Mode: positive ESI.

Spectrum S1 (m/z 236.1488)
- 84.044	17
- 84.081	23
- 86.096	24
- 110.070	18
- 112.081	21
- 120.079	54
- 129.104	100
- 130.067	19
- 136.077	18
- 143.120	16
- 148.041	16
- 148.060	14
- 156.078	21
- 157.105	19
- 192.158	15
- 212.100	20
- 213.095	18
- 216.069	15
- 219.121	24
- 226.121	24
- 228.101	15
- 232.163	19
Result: Precursor loses CO2 to 192.158. Fragments with one fitting formula: 86.096 C5H12N+, 84.081 C5H10N+. Often a marker: 86.096 (leucine or isoleucine immonium), 84.081 (lysine or pipecolate immonium); isomers are possible. Observed at 1.6 min.

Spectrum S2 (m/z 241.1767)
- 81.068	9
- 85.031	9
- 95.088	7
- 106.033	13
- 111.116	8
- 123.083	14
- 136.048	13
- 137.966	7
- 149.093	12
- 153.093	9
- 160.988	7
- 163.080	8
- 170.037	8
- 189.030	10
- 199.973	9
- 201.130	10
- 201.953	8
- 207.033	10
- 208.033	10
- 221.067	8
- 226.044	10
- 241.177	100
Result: Ion formula probably C12H26NaO3+. This scan alone may not settle the call. Observed at 4.4 min.

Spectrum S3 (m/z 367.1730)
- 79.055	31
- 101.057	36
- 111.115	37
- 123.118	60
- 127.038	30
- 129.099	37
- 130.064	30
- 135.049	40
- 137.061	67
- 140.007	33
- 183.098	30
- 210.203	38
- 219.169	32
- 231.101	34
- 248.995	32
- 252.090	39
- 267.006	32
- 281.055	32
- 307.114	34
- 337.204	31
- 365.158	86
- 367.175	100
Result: Fragments with one fitting formula: 137.061 C8H9O2+, 79.055 C6H7+. Observed at 6.6 min.

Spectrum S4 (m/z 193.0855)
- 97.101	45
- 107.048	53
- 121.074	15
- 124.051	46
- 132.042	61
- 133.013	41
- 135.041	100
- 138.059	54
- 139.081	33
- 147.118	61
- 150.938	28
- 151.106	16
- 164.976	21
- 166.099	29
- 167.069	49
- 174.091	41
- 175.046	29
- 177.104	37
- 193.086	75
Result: Not annotated. Observed at 5.8 min.

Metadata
Organism: Eggerthella lenta
Acquired on: maXis
Preparation in this study: Anaerobic culture 72 h at 37 C in ISP2 with 1% arginine; untargeted LC-MS on a maXis QTOF.
Sample metadata: setting: anaerobic, 37 C; medium: ISP2 with 1% arginine; time: 72 h; strain: RC46F; method: maXis
Project: UCSF E lenta cultures of 30 isolates
Accession: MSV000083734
